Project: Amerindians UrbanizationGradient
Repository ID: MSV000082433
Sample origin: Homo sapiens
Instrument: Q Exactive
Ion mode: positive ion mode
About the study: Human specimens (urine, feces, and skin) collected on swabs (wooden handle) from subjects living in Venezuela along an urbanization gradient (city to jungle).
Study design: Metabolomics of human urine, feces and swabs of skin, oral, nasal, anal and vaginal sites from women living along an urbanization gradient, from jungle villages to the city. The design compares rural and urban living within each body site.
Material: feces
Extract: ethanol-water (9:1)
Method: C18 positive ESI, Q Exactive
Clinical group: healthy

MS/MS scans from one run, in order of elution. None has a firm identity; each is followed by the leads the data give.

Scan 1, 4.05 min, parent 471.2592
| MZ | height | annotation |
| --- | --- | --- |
| 227.1277 | 10000 | C12H19O4+ |
| 125.0961 | 8115 | C8H13O+ |
| 121.1012 | 6255 |  |
| 97.1013 | 5981 | C7H13+ |
| 163.1119 | 5132 | C11H15O+ |
| 107.0855 | 5107 | C8H11+ |
| 81.0701 | 5034 | C6H9+ |
| 98.9842 | 4436 |  |
| 191.1066 | 4326 | C12H15O2+ |
| 181.1223 | 4246 | C11H17O2+ |
| 109.1012 | 4216 | C8H13+ |
| 95.0856 | 3923 | C7H11+ |
| 471.2584 | 3787 | C24H39O9+ precursor |
| 93.0700 | 3623 | C7H9+ |
| 149.0963 | 3623 | C10H13O+ |
| 145.1014 | 3396 | C11H13+ |
| 135.1168 | 3369 |  |
| 67.0546 | 3240 | C5H7+ |
| 83.0857 | 3105 | C6H11+ |
| 119.0855 | 3027 | C9H11+ |
| 189.1121 | 3013 | C9H17O4+ |
| 133.1011 | 2783 |  |
Identity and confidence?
Tentative composition C24H39O9+. (p = 0.88)

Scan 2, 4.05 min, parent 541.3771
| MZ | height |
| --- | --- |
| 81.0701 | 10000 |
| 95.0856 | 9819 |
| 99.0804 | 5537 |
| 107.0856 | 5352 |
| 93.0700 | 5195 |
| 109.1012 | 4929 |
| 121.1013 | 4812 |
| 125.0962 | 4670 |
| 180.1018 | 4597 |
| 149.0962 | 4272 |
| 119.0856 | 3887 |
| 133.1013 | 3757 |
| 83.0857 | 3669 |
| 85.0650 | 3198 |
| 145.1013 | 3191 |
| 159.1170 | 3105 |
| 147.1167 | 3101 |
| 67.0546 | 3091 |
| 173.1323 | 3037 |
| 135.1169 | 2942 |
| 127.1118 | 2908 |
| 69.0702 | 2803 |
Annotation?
Low-mass fragments fit 173.1323 C13H17+, 159.1170 C12H15+, 147.1167 C11H15+, 145.1013 C11H13+, 119.0856 C9H11+, 109.1012 C8H13+, 107.0856 C8H11+, 95.0856 C7H11+, 93.0700 C7H9+, 83.0857 C6H11+, 81.0701 C6H9+, 69.0702 C5H9+, 67.0546 C5H7+.

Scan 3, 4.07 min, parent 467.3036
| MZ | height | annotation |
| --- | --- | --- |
| 174.0914 | 10000 |  |
| 81.0701 | 4668 | C6H9+ |
| 95.0856 | 4299 | C7H11+ |
| 180.1019 | 4075 |  |
| 99.0441 | 3298 | C5H7O2+ |
| 107.0855 | 3213 | C8H11+ |
| 133.1012 | 2710 |  |
| 93.0699 | 2695 | C7H9+ |
| 109.1013 | 2510 | C8H13+ |
| 121.1011 | 2290 |  |
| 145.1013 | 2230 | C11H13+ |
| 99.0805 | 2200 | C6H11O+ |
| 119.0856 | 2173 | C9H11+ |
| 105.0700 | 2087 | C8H9+ |
| 85.0649 | 2023 | C5H9O+ |
| 69.0703 | 1970 | C5H9+ |
| 67.0546 | 1945 | C5H7+ |
| 159.1169 | 1907 | C12H15+ |
| 71.0495 | 1884 | C4H7O+ |
| 175.0950 | 1775 |  |
| 55.0548 | 1759 | C4H7+ |
| 125.0962 | 1746 | C8H13O+ |
What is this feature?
Tentative composition C26H43O7+. (p = 0.81)

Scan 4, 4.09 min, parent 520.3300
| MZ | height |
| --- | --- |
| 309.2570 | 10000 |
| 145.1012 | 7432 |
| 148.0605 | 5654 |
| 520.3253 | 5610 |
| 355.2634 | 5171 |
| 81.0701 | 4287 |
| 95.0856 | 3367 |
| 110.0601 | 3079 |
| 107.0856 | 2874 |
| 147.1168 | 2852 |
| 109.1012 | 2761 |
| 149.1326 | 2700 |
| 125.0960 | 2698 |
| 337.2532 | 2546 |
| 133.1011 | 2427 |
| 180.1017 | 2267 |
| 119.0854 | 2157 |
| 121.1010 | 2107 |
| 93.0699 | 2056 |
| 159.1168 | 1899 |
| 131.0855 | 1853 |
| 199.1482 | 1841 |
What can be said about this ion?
Low-mass fragments fit 159.1168 C12H15+, 149.1326 C11H17+, 147.1168 C11H15+, 145.1012 C11H13+, 131.0855 C10H11+, 119.0854 C9H11+, 109.1012 C8H13+, 107.0856 C8H11+, 95.0856 C7H11+, 93.0699 C7H9+, 81.0701 C6H9+. Candidate ion formulas, none certain: C26H50NO7S+ (100% of fragment height); C29H46NO7+ (100% of fragment height); C26H52NO5P2+ (100% of fragment height).

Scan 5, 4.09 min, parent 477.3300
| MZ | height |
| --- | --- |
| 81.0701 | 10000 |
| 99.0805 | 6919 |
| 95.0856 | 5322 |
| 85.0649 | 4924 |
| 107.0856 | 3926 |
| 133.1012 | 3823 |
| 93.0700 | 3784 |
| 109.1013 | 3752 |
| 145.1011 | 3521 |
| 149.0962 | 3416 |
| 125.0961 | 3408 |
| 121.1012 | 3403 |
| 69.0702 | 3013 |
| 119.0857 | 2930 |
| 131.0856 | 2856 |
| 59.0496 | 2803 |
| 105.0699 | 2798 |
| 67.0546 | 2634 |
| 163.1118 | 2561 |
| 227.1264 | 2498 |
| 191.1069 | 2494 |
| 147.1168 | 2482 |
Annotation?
Low-mass fragments fit 147.1168 C11H15+, 145.1011 C11H13+, 131.0856 C10H11+, 119.0857 C9H11+, 109.1013 C8H13+, 107.0856 C8H11+, 105.0699 C8H9+, 95.0856 C7H11+, 93.0700 C7H9+, 81.0701 C6H9+, 69.0702 C5H9+, 67.0546 C5H7+, 59.0496 C3H7O+. Candidate ion formulas, none certain: C27H45N2O5+ (100% of fragment height); C25H50O6P+ (100% of fragment height).

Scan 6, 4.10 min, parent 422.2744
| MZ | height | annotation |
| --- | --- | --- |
| 189.1121 | 10000 | C9H17O4+ |
| 125.0961 | 7964 | C8H13O+ |
| 387.2379 | 5918 | C20H35O7+ |
| 97.1012 | 4692 | C7H13+ |
| 369.2273 | 2971 | C20H33O6+ |
| 171.1016 | 2115 | C9H15O3+ |
| 227.1278 | 2090 | C12H19O4+ |
| 143.1067 | 1381 | C8H15O2+ |
| 107.0855 | 1337 | C8H11+ |
| 83.0857 | 1180 | C6H11+ |
| 153.0910 | 1060 | C9H13O2+ |
| 55.0547 | 970 | C4H7+ |
| 245.1380 | 822 | C12H21O5+ |
| 67.0546 | 728 | C5H7+ |
| 135.0804 | 659 | C9H11O+ |
| 81.0701 | 615 | C6H9+ |
| 79.0545 | 557 | C6H7+ |
| 313.2002 | 522 | C17H29O5+ |
| 217.1435 | 460 | C11H21O4+ |
| 388.2412 | 460 |  |
| 69.0338 | 436 | C4H5O+ |
| 93.0699 | 404 | C7H9+ |
Which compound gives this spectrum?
Tentative composition C20H40NO8+.

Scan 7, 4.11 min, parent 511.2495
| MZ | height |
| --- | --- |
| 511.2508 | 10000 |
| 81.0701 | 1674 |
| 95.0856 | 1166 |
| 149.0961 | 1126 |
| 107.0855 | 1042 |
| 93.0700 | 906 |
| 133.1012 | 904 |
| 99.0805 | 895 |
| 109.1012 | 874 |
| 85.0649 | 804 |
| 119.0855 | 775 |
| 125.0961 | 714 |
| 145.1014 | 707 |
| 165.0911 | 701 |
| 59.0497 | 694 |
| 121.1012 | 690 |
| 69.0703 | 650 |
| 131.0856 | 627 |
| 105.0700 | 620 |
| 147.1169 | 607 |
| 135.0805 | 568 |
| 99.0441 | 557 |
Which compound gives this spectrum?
Low-mass fragments fit 147.1169 C11H15+, 145.1014 C11H13+, 131.0856 C10H11+, 119.0855 C9H11+, 109.1012 C8H13+, 107.0855 C8H11+, 105.0700 C8H9+, 95.0856 C7H11+, 93.0700 C7H9+, 81.0701 C6H9+, 69.0703 C5H9+, 59.0497 C3H7O+. Candidate ion formulas, none certain: C21H39N2O12+ (100% of fragment height).

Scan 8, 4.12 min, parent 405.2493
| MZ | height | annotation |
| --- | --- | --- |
| 189.1122 | 10000 | C9H17O4+ |
| 125.0961 | 8511 | C8H13O+ |
| 97.1013 | 5356 | C7H13+ |
| 387.2381 | 3076 | C20H35O7+ |
| 369.2275 | 2214 | C20H33O6+ |
| 171.1018 | 1886 | C9H15O3+ |
| 107.0856 | 1865 | C8H11+ |
| 227.1276 | 1826 | C12H19O4+ |
| 83.0857 | 1572 | C6H11+ |
| 143.1067 | 1331 | C8H15O2+ |
| 55.0547 | 1271 | C4H7+ |
| 153.0911 | 1255 | C9H13O2+ |
| 67.0546 | 1042 | C5H7+ |
| 81.0701 | 1041 | C6H9+ |
| 79.0544 | 781 | C6H7+ |
| 135.0805 | 781 | C9H11O+ |
| 245.1375 | 699 | C12H21O5+ |
| 93.0700 | 665 | C7H9+ |
| 95.0856 | 587 | C7H11+ |
| 69.0702 | 577 | C5H9+ |
| 109.1012 | 523 | C8H13+ |
| 69.0339 | 477 | C4H5O+ |
What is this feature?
Tentative composition C20H37O8+.

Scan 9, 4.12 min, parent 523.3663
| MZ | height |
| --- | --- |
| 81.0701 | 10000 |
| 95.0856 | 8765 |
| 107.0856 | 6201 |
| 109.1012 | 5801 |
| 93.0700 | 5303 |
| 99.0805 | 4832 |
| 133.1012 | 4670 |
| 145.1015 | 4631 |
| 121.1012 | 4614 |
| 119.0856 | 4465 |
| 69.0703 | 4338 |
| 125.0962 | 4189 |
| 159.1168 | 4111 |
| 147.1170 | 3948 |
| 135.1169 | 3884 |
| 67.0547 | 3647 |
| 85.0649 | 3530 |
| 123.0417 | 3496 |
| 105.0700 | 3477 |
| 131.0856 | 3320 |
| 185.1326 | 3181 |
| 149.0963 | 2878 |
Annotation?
Low-mass fragments fit 159.1168 C12H15+, 147.1170 C11H15+, 145.1015 C11H13+, 131.0856 C10H11+, 119.0856 C9H11+, 109.1012 C8H13+, 107.0856 C8H11+, 105.0700 C8H9+, 95.0856 C7H11+, 93.0700 C7H9+, 81.0701 C6H9+, 69.0703 C5H9+, 67.0547 C5H7+. Candidate ion formulas, none certain: C30H51O7+ (96% of fragment height).

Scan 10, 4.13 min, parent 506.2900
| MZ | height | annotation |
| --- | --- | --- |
| 227.1279 | 10000 | C12H19O4+ |
| 283.1536 | 2886 | C15H23O5+ |
| 125.0961 | 2563 | C8H13O+ |
| 471.2590 | 2290 | C24H39O9+ |
| 181.1223 | 2218 | C11H17O2+ |
| 191.1066 | 2205 | C12H15O2+ |
| 163.1120 | 2074 | C11H15O+ |
| 453.2483 | 1993 | C24H37O8+ |
| 245.1379 | 1940 | C12H21O5+ |
| 189.1120 | 1570 | C9H17O4+ |
| 97.1012 | 1537 | C7H13+ |
| 81.0701 | 1455 | C6H9+ |
| 149.0962 | 1273 | C10H13O+ |
| 107.0855 | 1239 | C8H11+ |
| 109.1012 | 1227 | C8H13+ |
| 111.0441 | 1205 | C6H7O2+ |
| 95.0856 | 1149 | C7H11+ |
| 84.0810 | 1061 |  |
| 67.0546 | 988 | C5H7+ |
| 121.1013 | 963 |  |
| 135.1168 | 939 |  |
| 153.1276 | 897 | C10H17O+ |
What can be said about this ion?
Likely formula C24H40O10 ([M+NH4]+, ion C24H44NO10+). (p = 0.87)

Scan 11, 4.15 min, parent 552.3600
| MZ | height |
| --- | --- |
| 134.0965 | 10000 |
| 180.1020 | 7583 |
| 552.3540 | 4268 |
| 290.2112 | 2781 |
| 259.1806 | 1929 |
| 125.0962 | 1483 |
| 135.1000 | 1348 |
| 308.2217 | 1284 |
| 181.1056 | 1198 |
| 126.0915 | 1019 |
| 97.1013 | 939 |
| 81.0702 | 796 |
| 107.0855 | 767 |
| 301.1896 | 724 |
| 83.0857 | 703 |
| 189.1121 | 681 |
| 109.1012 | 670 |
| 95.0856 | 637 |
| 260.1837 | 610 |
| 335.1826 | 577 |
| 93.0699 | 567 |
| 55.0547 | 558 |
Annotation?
Low-mass fragments fit 134.0965 C9H12N+, 109.1012 C8H13+, 107.0855 C8H11+, 97.1013 C7H13+, 95.0856 C7H11+, 93.0699 C7H9+, 83.0857 C6H11+, 81.0702 C6H9+, 55.0547 C4H7+.

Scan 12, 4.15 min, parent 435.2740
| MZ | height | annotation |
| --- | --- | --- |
| 435.2745 | 10000 | C23H40NaO6+ precursor |
| 109.1013 | 1281 | C8H13+ |
| 227.1275 | 1133 | C12H19O4+ |
| 399.2399 | 1094 |  |
| 81.0701 | 1085 | C6H9+ |
| 95.0856 | 922 | C7H11+ |
| 125.0962 | 840 | C8H13O+ |
| 83.0857 | 829 | C6H11+ |
| 213.1119 | 760 | C11H17O4+ |
| 107.0856 | 734 | C8H11+ |
| 276.1954 | 632 |  |
| 93.0700 | 596 | C7H9+ |
| 189.1126 | 562 | C9H17O4+ |
| 133.1011 | 561 |  |
| 400.2417 | 559 |  |
| 67.0546 | 525 | C5H7+ |
| 69.0702 | 490 | C5H9+ |
| 121.1012 | 483 |  |
| 245.1379 | 480 | C12H21O5+ |
| 119.0856 | 472 | C9H11+ |
| 123.1169 | 471 | C9H15+ |
| 145.1011 | 450 | C11H13+ |
What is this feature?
Tentative composition C23H40NaO6+. This ion alone may not settle the call. (p = 0.72)

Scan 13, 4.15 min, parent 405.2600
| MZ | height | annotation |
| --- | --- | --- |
| 125.0961 | 10000 | C8H13O+ |
| 189.1122 | 8267 | C9H17O4+ |
| 387.2496 | 5952 |  |
| 81.0701 | 5771 | C6H9+ |
| 107.0855 | 5645 | C8H11+ |
| 97.1012 | 5576 | C7H13+ |
| 95.0855 | 5371 | C7H11+ |
| 351.2314 | 4353 | C24H31O2+ |
| 369.2403 | 4341 | C24H33O3+ |
| 93.0699 | 4290 | C7H9+ |
| 114.0914 | 3894 |  |
| 109.1011 | 3635 | C8H13+ |
| 121.1012 | 3447 |  |
| 67.0546 | 3374 | C5H7+ |
| 133.1012 | 3354 |  |
| 119.0855 | 3025 | C9H11+ |
| 145.1012 | 3013 | C11H13+ |
| 277.2162 | 2927 | C18H29O2+ |
| 147.1168 | 2917 | C11H15+ |
| 131.0856 | 2798 | C10H11+ |
| 83.0857 | 2783 | C6H11+ |
| 55.0548 | 2729 | C4H7+ |
What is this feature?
Likely formula C24H36O5 ([M+H]+, ion C24H37O5+). This scan alone may not settle the call. (p = 0.71).
Possible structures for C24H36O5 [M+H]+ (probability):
0.05 7beta-hydroxy-3,12-dioxo-5beta-cholan-24-oate, CC(CCC(=O)O)C1CCC2C3C(O)CC4CC(=O)CCC4(C)C3CC(=O)C12C
0.04 3alpha-Hydroxy-1,7-dioxo-5beta-cholan-24-oic Acid, CC(CCC(=O)O)C1CCC2C3C(=O)CC4CC(O)CC(=O)C4(C)C3CCC12C
0.03 CC(CCC(=O)O)C1CCC2C3C(=O)C(O)C4CC(=O)CCC4(C)C3CCC12C
0.03 3alpha,11-Dihydroxy-12-oxo-5beta-chol-9(11)-en-24-oic Acid, CC(CCC(=O)O)C1CCC2C3CCC4CC(O)CCC4(C)C3=C(O)C(=O)C12C
0.85 not listed

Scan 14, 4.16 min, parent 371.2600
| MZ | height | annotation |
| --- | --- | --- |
| 353.2476 | 10000 | C24H33O2+ |
| 371.2585 | 7744 | C24H35O3+ precursor |
| 335.2369 | 3416 | C24H31O+ |
| 145.1011 | 3301 | C11H13+ |
| 95.0856 | 2971 | C7H11+ |
| 109.1012 | 2959 | C8H13+ |
| 81.0701 | 2935 | C6H9+ |
| 147.1168 | 2759 | C11H15+ |
| 107.0855 | 2524 | C8H11+ |
| 121.1012 | 2157 |  |
| 67.0546 | 1920 | C5H7+ |
| 125.0961 | 1907 | C8H13O+ |
| 119.0856 | 1797 | C9H11+ |
| 93.0700 | 1703 | C7H9+ |
| 133.1012 | 1666 |  |
| 243.1377 | 1586 | C16H19O2+ |
| 159.1170 | 1572 | C12H15+ |
| 157.1012 | 1550 | C12H13+ |
| 105.0699 | 1534 | C8H9+ |
| 245.1538 | 1515 | C16H21O2+ |
| 149.0961 | 1371 | C10H13O+ |
| 131.0856 | 1294 | C10H11+ |
What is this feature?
Likely formula C24H38O5 ([M+H-2H2O]+, ion C24H35O3+). (p = 0.85).
Possible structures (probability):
0.28 7-Ketodeoxycholic acid, CC(CCC(=O)O)C1CCC2C3C(=O)CC4CC(O)CCC4(C)C3CC(O)C12C as [M+H-2H2O]+
0.04 CC(CCC(=O)O)C1CC(=O)C2C3CCC4CC(O)CCC4(C)C3CC(O)C12C as [M+H-2H2O]+
0.03 3-oxochola-4,6-dien-24-oate, CC(CCC(=O)O)C1CCC2C3C=CC4=CC(=O)CCC4(C)C3CCC12C as [M+H]+
0.03 CC(CCC(=O)O)C1CCC2C3C(=O)C(O)C4CC(O)CCC4(C)C3CCC12C as [M+H-2H2O]+
0.62 not listed

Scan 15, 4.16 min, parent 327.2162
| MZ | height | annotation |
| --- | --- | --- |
| 298.1306 | 10000 |  |
| 291.1947 | 6001 | C18H27O3+ |
| 268.1205 | 5527 |  |
| 95.0856 | 4070 | C7H11+ |
| 107.0856 | 3960 | C8H11+ |
| 135.1167 | 3918 |  |
| 81.0701 | 3672 | C6H9+ |
| 93.0700 | 3569 | C7H9+ |
| 57.0704 | 3398 | C4H9+ |
| 85.0650 | 3369 | C5H9O+ |
| 99.0441 | 3359 | C5H7O2+ |
| 125.0962 | 2983 | C8H13O+ |
| 207.1381 | 2937 | C13H19O2+ |
| 273.1847 | 2927 | C18H25O2+ |
| 238.1101 | 2881 |  |
| 263.2004 | 2830 | C17H27O2+ |
| 83.0857 | 2744 | C6H11+ |
| 111.0804 | 2695 | C7H11O+ |
| 69.0702 | 2622 | C5H9+ |
| 267.1949 | 2524 | C16H27O3+ |
| 121.1012 | 2489 |  |
| 327.2162 | 2450 | C18H31O5+ precursor |
Identity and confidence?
Likely formula C18H30O5 ([M+H]+, ion C18H31O5+). This scan alone may not settle the call. (p = 0.76)

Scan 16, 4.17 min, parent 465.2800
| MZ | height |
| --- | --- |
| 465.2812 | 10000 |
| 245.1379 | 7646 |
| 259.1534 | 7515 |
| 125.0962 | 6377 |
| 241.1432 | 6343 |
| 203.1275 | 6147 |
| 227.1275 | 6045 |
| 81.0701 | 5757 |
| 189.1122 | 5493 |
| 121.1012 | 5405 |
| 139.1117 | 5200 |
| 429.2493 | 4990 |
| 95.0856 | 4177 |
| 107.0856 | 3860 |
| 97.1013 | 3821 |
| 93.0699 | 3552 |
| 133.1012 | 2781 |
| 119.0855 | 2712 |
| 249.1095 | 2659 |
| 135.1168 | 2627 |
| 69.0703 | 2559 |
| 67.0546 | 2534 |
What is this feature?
Low-mass fragments fit 119.0855 C9H11+, 107.0856 C8H11+, 97.1013 C7H13+, 95.0856 C7H11+, 93.0699 C7H9+, 81.0701 C6H9+, 69.0703 C5H9+, 67.0546 C5H7+. Candidate ion formulas, none certain: C21H41N2O9+ (95% of fragment height).

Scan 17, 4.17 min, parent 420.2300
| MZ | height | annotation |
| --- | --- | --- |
| 295.1435 | 10000 | C18H19N2O2+ |
| 166.0864 | 6094 | C9H12NO2+ |
| 130.0652 | 3499 | C9H8N+ |
| 180.1019 | 1871 | C10H14NO2+ |
| 291.1698 | 1072 | C16H23N2O3+ |
| 296.1470 | 555 |  |
| 303.1696 | 551 | C17H23N2O3+ |
| 83.0857 | 534 | C6H11+ |
| 420.2343 | 471 |  |
| 81.0701 | 442 | C6H9+ |
| 126.0914 | 416 | C7H12NO+ |
| 217.1434 | 396 |  |
| 125.0963 | 386 |  |
| 124.0758 | 354 |  |
| 107.0855 | 345 |  |
| 95.0856 | 324 |  |
| 55.0548 | 309 |  |
| 133.1009 | 296 |  |
| 123.1168 | 263 |  |
| 121.1013 | 258 |  |
| 93.0698 | 255 |  |
| 109.1012 | 254 |  |
Annotation?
Likely formula C25H29N3O3 ([M+H]+, ion C25H30N3O3+). (p = 0.79)

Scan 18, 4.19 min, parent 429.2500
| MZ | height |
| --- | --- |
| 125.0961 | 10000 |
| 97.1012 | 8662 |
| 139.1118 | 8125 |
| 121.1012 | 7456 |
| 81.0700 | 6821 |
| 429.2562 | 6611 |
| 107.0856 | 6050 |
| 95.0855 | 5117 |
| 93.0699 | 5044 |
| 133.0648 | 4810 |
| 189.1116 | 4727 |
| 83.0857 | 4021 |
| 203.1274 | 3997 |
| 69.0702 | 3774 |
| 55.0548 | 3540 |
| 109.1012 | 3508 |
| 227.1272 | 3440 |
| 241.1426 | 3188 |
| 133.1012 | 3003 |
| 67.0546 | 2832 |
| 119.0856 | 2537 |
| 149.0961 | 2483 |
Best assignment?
Low-mass fragments fit 119.0856 C9H11+, 109.1012 C8H13+, 107.0856 C8H11+, 97.1012 C7H13+, 95.0855 C7H11+, 93.0699 C7H9+, 83.0857 C6H11+, 81.0700 C6H9+, 69.0702 C5H9+, 67.0546 C5H7+, 55.0548 C4H7+. Candidate ion formulas, none certain: C22H37O8+ (100% of fragment height); C23H33N4O4+ (100% of fragment height). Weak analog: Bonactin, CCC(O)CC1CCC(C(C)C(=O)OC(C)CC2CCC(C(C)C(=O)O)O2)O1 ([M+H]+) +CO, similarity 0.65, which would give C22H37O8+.

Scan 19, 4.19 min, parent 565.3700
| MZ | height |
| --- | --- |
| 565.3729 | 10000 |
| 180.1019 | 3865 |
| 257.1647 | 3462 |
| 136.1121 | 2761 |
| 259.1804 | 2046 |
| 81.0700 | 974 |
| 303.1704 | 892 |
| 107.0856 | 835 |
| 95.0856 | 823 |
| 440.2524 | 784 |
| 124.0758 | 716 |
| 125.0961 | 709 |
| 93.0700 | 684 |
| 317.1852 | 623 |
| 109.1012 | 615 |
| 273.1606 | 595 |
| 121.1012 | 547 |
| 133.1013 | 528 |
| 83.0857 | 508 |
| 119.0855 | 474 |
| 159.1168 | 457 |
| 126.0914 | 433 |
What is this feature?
Low-mass fragments fit 159.1168 C12H15+, 136.1121 C9H14N+, 119.0855 C9H11+, 109.1012 C8H13+, 107.0856 C8H11+, 95.0856 C7H11+, 93.0700 C7H9+, 83.0857 C6H11+, 81.0700 C6H9+.

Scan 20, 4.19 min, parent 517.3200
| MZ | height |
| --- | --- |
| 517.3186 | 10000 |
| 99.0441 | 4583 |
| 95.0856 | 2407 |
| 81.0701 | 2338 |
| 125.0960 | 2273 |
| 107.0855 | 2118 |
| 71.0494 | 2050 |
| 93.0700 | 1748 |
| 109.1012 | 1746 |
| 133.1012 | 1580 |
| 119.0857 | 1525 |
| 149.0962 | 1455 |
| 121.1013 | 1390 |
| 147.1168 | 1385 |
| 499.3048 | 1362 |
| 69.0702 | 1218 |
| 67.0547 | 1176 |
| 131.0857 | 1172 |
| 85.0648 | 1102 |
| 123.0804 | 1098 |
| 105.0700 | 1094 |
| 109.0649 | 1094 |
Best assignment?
Low-mass fragments fit 147.1168 C11H15+, 131.0857 C10H11+, 119.0857 C9H11+, 109.1012 C8H13+, 107.0855 C8H11+, 105.0700 C8H9+, 95.0856 C7H11+, 93.0700 C7H9+, 81.0701 C6H9+, 69.0702 C5H9+, 67.0547 C5H7+.

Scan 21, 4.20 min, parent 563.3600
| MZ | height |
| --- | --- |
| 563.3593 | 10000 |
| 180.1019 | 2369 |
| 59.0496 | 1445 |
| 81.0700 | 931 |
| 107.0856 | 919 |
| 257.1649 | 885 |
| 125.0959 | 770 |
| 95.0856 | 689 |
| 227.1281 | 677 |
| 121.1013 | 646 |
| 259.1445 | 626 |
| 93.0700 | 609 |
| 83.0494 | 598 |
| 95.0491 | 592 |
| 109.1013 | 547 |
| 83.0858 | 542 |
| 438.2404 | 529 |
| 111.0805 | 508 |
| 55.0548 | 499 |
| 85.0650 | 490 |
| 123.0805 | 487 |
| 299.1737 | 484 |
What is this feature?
Low-mass fragments fit 109.1013 C8H13+, 107.0856 C8H11+, 95.0856 C7H11+, 93.0700 C7H9+, 83.0858 C6H11+, 81.0700 C6H9+, 59.0496 C3H7O+, 55.0548 C4H7+.

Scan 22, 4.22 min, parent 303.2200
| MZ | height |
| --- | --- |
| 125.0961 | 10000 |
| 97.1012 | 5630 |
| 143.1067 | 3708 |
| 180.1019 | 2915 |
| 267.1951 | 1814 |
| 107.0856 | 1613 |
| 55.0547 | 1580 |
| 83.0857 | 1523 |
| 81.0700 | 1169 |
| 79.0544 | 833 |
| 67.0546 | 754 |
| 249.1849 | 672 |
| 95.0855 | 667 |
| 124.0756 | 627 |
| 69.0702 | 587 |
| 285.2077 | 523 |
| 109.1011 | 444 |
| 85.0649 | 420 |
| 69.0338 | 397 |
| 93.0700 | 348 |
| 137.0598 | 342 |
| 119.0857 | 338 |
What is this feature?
Low-mass fragments fit 97.1012 C7H13+, 95.0855 C7H11+, 83.0857 C6H11+, 81.0700 C6H9+, 79.0544 C6H7+, 69.0702 C5H9+, 67.0546 C5H7+, 55.0547 C4H7+.
